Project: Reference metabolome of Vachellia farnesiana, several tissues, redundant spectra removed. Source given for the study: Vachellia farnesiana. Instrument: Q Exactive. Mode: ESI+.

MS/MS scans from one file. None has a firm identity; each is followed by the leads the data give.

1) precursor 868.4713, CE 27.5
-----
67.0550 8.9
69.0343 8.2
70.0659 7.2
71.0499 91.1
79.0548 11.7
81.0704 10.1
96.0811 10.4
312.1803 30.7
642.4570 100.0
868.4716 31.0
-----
Small ions: 96.0811 C6H10N+, 81.0704 C6H9+.

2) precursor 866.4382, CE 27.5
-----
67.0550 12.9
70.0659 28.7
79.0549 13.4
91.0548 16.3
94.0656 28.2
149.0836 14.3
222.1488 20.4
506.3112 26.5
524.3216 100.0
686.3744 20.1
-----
Neutral losses: C6H12O6 to 686.3744. Small ions: 94.0656 C6H8N+, 91.0548 C7H7+.

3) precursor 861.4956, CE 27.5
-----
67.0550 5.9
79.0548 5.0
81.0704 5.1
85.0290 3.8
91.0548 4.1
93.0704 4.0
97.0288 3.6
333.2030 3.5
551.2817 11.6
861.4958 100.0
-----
Small ions: 97.0288 C5H5O2+, 93.0704 C7H9+, 91.0548 C7H7+, 85.0290 C4H5O2+, 81.0704 C6H9+, 79.0548 C6H7+.
